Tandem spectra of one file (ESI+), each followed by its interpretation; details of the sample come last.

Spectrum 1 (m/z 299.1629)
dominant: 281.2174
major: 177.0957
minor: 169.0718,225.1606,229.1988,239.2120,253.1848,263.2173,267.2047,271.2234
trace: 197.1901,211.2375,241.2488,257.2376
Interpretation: Ion formula probably C17H24NaO3+. This ion alone may not settle the call. Some main peaks are unassigned, so the spectrum may be mixed. RT = 12.0 min

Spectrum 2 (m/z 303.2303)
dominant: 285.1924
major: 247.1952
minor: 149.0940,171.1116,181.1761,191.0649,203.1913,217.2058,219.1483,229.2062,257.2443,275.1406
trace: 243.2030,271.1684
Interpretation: Ion formula probably C18H32NaO2+. This ion alone may not settle the call. Some main peaks are unassigned, so the spectrum may be mixed. RT = 12.1 min

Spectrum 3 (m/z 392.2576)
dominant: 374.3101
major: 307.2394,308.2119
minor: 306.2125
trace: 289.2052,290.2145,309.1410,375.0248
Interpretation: Ion formula probably C21H34N3O4+. A better scan would help confirm this. Some main peaks are unassigned, so the spectrum may be mixed. RT = 12.1 min

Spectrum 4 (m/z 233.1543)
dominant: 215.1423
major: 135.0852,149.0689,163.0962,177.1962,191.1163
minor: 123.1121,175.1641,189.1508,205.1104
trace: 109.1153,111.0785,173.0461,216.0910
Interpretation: Ion formula probably C15H21O2+. Some main peaks are unassigned, so the spectrum may be mixed. RT = 12.1 min

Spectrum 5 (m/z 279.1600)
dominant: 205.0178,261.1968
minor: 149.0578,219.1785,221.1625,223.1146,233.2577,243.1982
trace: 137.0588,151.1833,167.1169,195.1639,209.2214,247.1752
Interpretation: Composition C16H23O4+; not identified further. A better scan would help confirm this. Some main peaks are unassigned, so the spectrum may be mixed. RT = 12.2 min

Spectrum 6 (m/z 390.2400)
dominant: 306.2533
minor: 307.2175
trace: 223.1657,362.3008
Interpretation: Ion formula probably C21H32N3O4+. A better scan would help confirm this. RT = 12.2 min

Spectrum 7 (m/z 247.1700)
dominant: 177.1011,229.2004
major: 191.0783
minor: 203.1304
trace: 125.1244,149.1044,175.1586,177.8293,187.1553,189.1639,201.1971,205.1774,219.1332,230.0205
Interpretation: Composition C16H23O2+; not identified further. A better scan would help confirm this. Some main peaks are unassigned, so the spectrum may be mixed. RT = 12.3 min

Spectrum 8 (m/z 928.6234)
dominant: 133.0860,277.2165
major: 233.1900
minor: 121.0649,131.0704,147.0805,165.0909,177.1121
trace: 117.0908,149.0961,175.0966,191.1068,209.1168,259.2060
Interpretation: [M+NH4]+ of C46H86O17; a weak lead is CCCCCCCCc1ccc(OCCOCCOCCOCCOCCOCCOCCOCCOCCOCCOCCOCCOCCOCCOCCOCCO)cc1 or something close to it. RT = 12.3 min.
Chance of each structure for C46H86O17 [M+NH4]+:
  CC(C)(C)CC(C)(C)c1ccc(OCCOCCOCCOCCOCCOCCOCCOCCOCCOCCOCCOCCOCCOCCOCCOCCO)cc1: 0.27
  CCCCCCCCc1ccc(OCCOCCOCCOCCOCCOCCOCCOCCOCCOCCOCCOCCOCCOCCOCCOCCO)cc1: 0.13
  other: 0.60

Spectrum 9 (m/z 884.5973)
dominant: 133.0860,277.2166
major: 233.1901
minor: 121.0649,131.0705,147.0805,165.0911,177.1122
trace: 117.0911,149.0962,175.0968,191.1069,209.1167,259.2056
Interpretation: C44H86NO16+; most likely C44H82O16 as [M+NH4]+. No structure assigned. RT = 12.4 min.
Chance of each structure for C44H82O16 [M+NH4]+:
  CC(C)(C)CC(C)(C)c1ccc(OCCOCCOCCOCCOCCOCCOCCOCCOCCOCCOCCOCCOCCOCCOCCO)cc1: 0.31
  CCCCCCCCc1ccc(OCCOCCOCCOCCOCCOCCOCCOCCOCCOCCOCCOCCOCCOCCOCCO)cc1: 0.12
  other: 0.57

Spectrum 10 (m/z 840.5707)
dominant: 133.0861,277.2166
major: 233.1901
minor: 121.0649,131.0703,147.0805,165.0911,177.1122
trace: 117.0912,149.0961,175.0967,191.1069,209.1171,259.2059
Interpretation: Main product ions: 277.2166 C18H29O2+, 233.1901 C16H25O+, 177.1122 C8H17O4+, 165.0911 C10H13O2+, 147.0805 C10H11O+, 133.0861 C6H13O3+. [M+NH4]+ of C42H78O15; a weak lead is Triton X-100.14, CC(C)(C)CC(C)(C)c1ccc(OCCOCCOCCOCCOCCOCCOCCOCCOCCOCCOCCOCCOCCOCCO)cc1 or something close to it. RT = 12.5 min.
Chance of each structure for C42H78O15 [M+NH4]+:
  Triton X-100.14, CC(C)(C)CC(C)(C)c1ccc(OCCOCCOCCOCCOCCOCCOCCOCCOCCOCCOCCOCCOCCOCCO)cc1: 0.35
  CCCCCCCCc1ccc(OCCOCCOCCOCCOCCOCCOCCOCCOCCOCCOCCOCCOCCOCCO)cc1: 0.15
  other: 0.50

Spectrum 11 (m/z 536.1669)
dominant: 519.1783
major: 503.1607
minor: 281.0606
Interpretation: Reads as siloxane background ion. A better scan would help confirm this. RT = 12.6 min

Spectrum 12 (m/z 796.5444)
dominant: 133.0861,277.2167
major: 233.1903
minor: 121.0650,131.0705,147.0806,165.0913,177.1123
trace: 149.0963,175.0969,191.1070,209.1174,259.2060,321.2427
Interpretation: Peaks explained: 277.2167 C18H29O2+, 233.1903 C16H25O+, 177.1123 C8H17O4+, 133.0861 C6H13O3+. [M+NH4]+ of C40H74O14; a weak lead is Triton X-100.13, CC(C)(C)CC(C)(C)c1ccc(OCCOCCOCCOCCOCCOCCOCCOCCOCCOCCOCCOCCOCCO)cc1 or something close to it. RT = 12.6 min.
Chance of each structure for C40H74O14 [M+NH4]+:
  Triton X-100.13, CC(C)(C)CC(C)(C)c1ccc(OCCOCCOCCOCCOCCOCCOCCOCCOCCOCCOCCOCCOCCO)cc1: 0.36
  CCCCCCCCc1ccc(OCCOCCOCCOCCOCCOCCOCCOCCOCCOCCOCCOCCOCCO)cc1: 0.13
  other: 0.51

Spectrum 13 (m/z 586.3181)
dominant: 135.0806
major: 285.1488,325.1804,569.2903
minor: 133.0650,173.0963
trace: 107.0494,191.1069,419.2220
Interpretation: Peaks explained: 569.2903 C36H41O6+, 325.1804 C21H25O3+, 285.1488 C18H21O3+, 173.0963 C12H13O+, 135.0806 C9H11O+, 133.0650 C9H9O+. [M+NH4]+ of C36H40O6; a weak lead is CC(C)(c1ccc(O)cc1)c1ccc(OCC(O)COc2ccc(C(C)(C)c3ccc(OCC4CO4)cc3)cc2)cc1 or something close to it. Class: Benzene and substituted derivatives. RT = 12.7 min.
Chance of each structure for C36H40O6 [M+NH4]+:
  CC(C)(c1ccc(O)cc1)c1ccc(OCC(O)COc2ccc(C(C)(C)c3ccc(OCC4CO4)cc3)cc2)cc1: 0.22
  CC1(C)c2ccc(cc2)OCC(O)COc2ccc(cc2)C(C)(C)c2ccc(cc2)OCC(O)COc2ccc1cc2: 0.22
  other: 0.56

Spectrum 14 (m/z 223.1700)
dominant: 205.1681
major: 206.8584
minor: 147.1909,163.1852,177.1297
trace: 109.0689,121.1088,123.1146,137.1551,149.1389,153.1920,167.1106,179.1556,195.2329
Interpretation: Ion formula probably C14H23O2+. A better scan would help confirm this. Some main peaks are unassigned, so the spectrum may be mixed. RT = 12.8 min

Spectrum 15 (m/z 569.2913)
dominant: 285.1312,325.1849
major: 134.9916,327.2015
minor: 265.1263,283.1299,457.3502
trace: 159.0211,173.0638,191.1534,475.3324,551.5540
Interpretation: Ion formula probably C36H41O6+. A better scan would help confirm this. Some main peaks are unassigned, so the spectrum may be mixed. RT = 12.8 min

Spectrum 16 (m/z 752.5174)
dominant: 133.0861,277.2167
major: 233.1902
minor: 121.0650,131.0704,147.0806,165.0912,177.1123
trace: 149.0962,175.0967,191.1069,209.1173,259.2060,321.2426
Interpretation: Fragment formulas: 277.2167 C18H29O2+, 233.1902 C16H25O+, 177.1123 C8H17O4+, 133.0861 C6H13O3+. [M+NH4]+ of C38H70O13; a weak lead is CC(C)(C)CC(C)(C)c1ccc(OCCOCCOCCOCCOCCOCCOCCOCCOCCOCCOCCOCCO)cc1 or something close to it. RT = 12.8 min.
Chance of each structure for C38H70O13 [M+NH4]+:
  CC(C)(C)CC(C)(C)c1ccc(OCCOCCOCCOCCOCCOCCOCCOCCOCCOCCOCCOCCO)cc1: 0.32
  CCCCCCCCc1ccc(OCCOCCOCCOCCOCCOCCOCCOCCOCCOCCOCCOCCO)cc1: 0.17
  other: 0.51

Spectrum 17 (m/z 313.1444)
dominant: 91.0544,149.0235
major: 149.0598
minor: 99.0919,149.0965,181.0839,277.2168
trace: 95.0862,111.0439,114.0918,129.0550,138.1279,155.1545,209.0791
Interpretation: [M+H]+ of C19H20O4; a weak lead is Benzyl butyl phthalate, CCCCOC(=O)c1ccccc1C(=O)OCc1ccccc1 or something close to it. Class: Benzene and substituted derivatives. RT = 12.9 min.
Chance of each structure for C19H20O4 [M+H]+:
  Benzyl butyl phthalate, CCCCOC(=O)c1ccccc1C(=O)OCc1ccccc1: 0.44
  other: 0.56

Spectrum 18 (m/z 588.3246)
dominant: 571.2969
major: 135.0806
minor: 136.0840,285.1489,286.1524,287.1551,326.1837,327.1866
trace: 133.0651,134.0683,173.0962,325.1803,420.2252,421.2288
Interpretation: Ranked ion formulas (unconfirmed): C29H47N3NaO8+ 0.12. Neutral losses: NH3 to 571.2969. RT = 13.1 min

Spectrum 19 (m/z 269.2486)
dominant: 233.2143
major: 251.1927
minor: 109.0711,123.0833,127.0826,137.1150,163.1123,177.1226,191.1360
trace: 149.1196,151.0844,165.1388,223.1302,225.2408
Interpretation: Ion formula probably C17H33O2+. A better scan would help confirm this. Some main peaks are unassigned, so the spectrum may be mixed. RT = 13.2 min

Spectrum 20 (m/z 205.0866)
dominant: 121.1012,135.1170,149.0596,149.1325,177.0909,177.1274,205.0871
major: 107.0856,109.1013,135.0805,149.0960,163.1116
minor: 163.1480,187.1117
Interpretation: Fragments: 177.0909 C11H13O2+, 149.0596 C9H9O2+, 135.0805 C9H11O+, 121.1012 C9H13+. Ion formula probably C12H13O3+. RT = 13.2 min.
Chance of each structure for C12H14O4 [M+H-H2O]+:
  4-(4-ethoxyphenyl)-4-oxobutanoic acid, CCOc1ccc(C(=O)CCC(=O)O)cc1: 0.17
  other: 0.83

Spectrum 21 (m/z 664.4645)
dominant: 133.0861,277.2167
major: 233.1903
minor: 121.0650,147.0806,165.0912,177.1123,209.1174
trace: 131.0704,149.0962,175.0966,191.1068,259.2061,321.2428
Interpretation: Assigned ions: 277.2167 C18H29O2+, 233.1903 C16H25O+, 133.0861 C6H13O3+. [M+NH4]+ of C34H62O11; a weak lead is Oxtoxynol-10, CC(C)(C)CC(C)(C)c1ccc(OCCOCCOCCOCCOCCOCCOCCOCCOCCOCCO)cc1 or something close to it. Class: Benzene and substituted derivatives. RT = 13.2 min.
Chance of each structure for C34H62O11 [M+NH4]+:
  Oxtoxynol-10, CC(C)(C)CC(C)(C)c1ccc(OCCOCCOCCOCCOCCOCCOCCOCCOCCOCCO)cc1: 0.32
  CCCCCCCCc1ccc(OCCOCCOCCOCCOCCOCCOCCOCCOCCOCCO)cc1: 0.09
  CCCCCC(C)(C)c1ccc(OCCOCCOCCOCCOCCOCCOCCOCCOCCOCCO)cc1: 0.03
  other: 0.56

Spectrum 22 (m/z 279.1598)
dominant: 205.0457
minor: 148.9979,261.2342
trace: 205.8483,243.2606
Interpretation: Composition C16H23O4+; not identified further. A better scan would help confirm this. Some main peaks are unassigned, so the spectrum may be mixed. RT = 13.2 min

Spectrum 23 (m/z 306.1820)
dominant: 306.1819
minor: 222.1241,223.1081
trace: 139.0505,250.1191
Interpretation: Peaks explained: 223.1081 C11H15N2O3+, 222.1241 C11H16N3O2+, 139.0505 C6H7N2O2+. C16H24N3O3+; most likely C16H23N3O3 as [M+H]+. No structure assigned. RT = 13.3 min

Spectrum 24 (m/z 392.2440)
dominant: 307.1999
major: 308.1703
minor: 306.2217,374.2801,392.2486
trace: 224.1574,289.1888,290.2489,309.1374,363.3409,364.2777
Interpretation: Ion formula probably C22H34NO5+. A better scan would help confirm this. Some main peaks are unassigned, so the spectrum may be mixed. RT = 13.3 min

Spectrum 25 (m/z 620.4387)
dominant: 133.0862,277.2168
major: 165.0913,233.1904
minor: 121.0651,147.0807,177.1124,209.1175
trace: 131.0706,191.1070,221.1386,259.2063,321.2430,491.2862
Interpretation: [M+NH4]+ of C32H58O10; a weak lead is CCCCCCCCc1ccc(OCCOCCOCCOCCOCCOCCOCCOCCOCCO)cc1 or something close to it. Class: Benzene and substituted derivatives. RT = 13.4 min.
Chance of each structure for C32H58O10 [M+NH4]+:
  Igepal CA, CC(C)(C)CC(C)(C)c1ccc(OCCOCCOCCOCCOCCOCCOCCOCCOCCO)cc1: 0.30
  CCCCCCCCc1ccc(OCCOCCOCCOCCOCCOCCOCCOCCOCCO)cc1: 0.14
  other: 0.56

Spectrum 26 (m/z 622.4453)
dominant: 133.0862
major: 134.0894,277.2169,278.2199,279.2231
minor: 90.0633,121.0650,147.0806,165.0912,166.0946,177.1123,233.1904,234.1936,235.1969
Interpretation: Ion formula probably C32H62NO10+. The selected precursor is its M+2 isotope peak. RT = 13.5 min

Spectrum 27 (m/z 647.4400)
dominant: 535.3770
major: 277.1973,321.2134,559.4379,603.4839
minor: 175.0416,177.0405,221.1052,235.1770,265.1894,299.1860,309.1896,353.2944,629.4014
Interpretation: Composition C34H63O11+; not identified further. A better scan would help confirm this. Some main peaks are unassigned, so the spectrum may be mixed. RT = 13.5 min

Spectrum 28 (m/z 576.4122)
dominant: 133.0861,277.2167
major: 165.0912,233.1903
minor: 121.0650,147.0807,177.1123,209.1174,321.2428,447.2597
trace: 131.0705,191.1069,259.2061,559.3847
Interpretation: [M+NH4]+ of C30H54O9; a weak lead is Anapoe-X-114, CC(C)(C)CC(C)(C)c1ccc(OCCOCCOCCOCCOCCOCCOCCOCCO)cc1 or something close to it. Class: Benzene and substituted derivatives. RT = 13.6 min.
Chance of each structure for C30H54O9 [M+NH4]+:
  Anapoe-X-114, CC(C)(C)CC(C)(C)c1ccc(OCCOCCOCCOCCOCCOCCOCCOCCO)cc1: 0.36
  other: 0.64

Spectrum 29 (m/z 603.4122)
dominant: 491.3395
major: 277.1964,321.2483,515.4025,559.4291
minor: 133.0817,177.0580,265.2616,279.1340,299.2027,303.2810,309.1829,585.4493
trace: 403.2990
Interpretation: Ion formula probably C32H59O10+. A better scan would help confirm this. RT = 13.7 min

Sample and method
Species: Homo sapiens
Instrument: LTQ Orbitrap Velos
Sample metadata: treatment: mock infection (control); material: primary lung fibroblasts; method: lipidomics LC-MS/MS, HSST3 column, positive mode; time: 24 h
Project: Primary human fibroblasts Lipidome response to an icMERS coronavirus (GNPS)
